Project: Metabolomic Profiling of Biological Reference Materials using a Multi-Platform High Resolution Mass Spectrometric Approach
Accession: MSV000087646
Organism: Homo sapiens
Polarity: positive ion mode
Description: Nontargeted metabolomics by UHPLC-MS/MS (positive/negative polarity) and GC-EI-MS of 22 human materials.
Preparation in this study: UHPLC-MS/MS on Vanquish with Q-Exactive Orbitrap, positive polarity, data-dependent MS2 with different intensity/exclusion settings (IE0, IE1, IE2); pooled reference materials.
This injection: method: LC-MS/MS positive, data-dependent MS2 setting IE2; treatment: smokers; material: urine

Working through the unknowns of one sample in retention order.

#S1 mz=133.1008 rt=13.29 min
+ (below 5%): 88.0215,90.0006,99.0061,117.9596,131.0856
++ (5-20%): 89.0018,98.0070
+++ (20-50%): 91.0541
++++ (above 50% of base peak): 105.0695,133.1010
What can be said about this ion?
Ion C10H13+, likely [M+H-H2O]+ of C10H14O; structure open. This scan alone may not settle the call.
Ranked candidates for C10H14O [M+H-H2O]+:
12% 4-tert-Butylphenol, CC(C)(C)c1ccc(O)cc1
4% p-Cymen-8-ol, Cc1ccc(C(C)(C)O)cc1
3% Cuminyl alcohol, CC(C)c1ccc(CO)cc1
81% not listed

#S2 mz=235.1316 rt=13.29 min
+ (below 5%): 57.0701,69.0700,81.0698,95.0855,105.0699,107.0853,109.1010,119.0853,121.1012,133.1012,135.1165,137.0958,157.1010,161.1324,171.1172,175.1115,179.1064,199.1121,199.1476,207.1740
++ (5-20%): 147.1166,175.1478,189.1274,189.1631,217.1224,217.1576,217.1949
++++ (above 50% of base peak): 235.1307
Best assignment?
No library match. No confident formula. Neutral losses: CH2O2 to 189.1274, C2H4O2 to 175.1115, C2H2O3 to 161.1324. Low-mass fragments fit 161.1324 C12H17+, 147.1166 C11H15+, 133.1012 C10H13+, 121.1012 C9H13+, 119.0853 C9H11+, 109.1010 C8H13+, 107.0853 C8H11+, 81.0698 C6H9+.

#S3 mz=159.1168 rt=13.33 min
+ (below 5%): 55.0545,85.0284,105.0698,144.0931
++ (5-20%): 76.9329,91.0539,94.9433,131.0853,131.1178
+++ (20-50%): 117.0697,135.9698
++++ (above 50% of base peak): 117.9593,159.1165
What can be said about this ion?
Tentative composition C12H15+.

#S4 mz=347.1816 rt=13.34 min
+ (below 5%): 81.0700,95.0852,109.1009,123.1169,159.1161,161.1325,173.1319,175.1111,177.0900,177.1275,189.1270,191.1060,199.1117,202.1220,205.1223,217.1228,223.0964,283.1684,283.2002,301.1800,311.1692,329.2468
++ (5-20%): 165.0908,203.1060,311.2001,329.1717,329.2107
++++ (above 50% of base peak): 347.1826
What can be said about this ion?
Tentative composition C18H28NaO5+. This ion alone may not settle the call.

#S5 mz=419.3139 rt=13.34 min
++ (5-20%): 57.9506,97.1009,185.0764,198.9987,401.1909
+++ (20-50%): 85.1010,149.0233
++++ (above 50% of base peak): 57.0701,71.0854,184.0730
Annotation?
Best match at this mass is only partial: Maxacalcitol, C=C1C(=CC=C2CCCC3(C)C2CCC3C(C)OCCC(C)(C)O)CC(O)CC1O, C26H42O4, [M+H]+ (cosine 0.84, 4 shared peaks). Candidate ion formulas, none certain: C26H43O4+, score 0.62. Top candidate: [M+H]+ of C26H42O4. Low-mass fragments fit 97.1009 C7H13+, 85.1010 C6H13+, 71.0854 C5H11+, 57.0701 C4H9+.

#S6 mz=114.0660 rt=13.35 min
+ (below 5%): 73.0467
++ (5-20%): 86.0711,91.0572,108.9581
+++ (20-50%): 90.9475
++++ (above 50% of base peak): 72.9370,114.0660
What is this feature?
Tentative composition C4H8N3O+. The call may need more than this one scan. Some main peaks are unassigned, so the spectrum may be mixed.

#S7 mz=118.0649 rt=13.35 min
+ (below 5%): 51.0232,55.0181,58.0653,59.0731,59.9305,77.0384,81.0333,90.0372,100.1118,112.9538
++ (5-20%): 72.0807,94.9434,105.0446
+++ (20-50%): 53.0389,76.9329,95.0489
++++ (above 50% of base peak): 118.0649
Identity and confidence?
Composition C8H8N+; not identified further.

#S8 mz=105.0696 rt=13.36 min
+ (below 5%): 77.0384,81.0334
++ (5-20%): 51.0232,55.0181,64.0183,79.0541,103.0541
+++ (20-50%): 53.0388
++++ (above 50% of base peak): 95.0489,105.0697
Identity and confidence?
Composition C8H9+; not identified further.

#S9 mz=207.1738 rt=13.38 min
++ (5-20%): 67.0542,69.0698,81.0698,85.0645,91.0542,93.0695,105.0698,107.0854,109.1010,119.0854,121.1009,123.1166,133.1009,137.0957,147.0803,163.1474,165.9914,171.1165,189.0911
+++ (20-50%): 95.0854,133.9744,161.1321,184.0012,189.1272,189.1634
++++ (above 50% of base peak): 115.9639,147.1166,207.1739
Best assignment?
Ion C14H23O+, likely [M+H]+ of C14H22O; structure open.

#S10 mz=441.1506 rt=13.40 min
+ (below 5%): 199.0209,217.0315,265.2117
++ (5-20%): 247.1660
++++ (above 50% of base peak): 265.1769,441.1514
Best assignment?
Tentative composition C22H26NaO8+. This scan alone may not settle the call.

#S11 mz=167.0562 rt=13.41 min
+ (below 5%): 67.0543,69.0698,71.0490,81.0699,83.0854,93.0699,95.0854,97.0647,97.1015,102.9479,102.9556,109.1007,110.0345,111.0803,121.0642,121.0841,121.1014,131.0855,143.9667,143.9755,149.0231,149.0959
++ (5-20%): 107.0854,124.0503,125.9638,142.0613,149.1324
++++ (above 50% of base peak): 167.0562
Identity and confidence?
Tentative composition C6H7N4O2+. The call may need more than this one scan.

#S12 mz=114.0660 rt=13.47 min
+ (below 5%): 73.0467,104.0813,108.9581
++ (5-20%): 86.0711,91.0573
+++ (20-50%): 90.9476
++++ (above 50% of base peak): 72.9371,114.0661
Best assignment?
Tentative composition C4H8N3O+. The call may need more than this one scan.

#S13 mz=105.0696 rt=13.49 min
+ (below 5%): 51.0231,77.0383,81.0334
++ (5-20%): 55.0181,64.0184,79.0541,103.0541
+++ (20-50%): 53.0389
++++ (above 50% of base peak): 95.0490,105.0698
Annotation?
Composition C8H9+; not identified further.

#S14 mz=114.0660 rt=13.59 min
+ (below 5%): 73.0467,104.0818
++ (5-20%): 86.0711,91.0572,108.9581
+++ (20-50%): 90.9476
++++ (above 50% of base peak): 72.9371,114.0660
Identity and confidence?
Tentative composition C4H8N3O+. The call may need more than this one scan.

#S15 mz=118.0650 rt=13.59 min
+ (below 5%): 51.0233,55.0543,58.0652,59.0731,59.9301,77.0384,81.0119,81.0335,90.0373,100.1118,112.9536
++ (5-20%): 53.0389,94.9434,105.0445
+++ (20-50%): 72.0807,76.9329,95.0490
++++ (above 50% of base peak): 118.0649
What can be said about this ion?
Composition C8H8N+; not identified further.
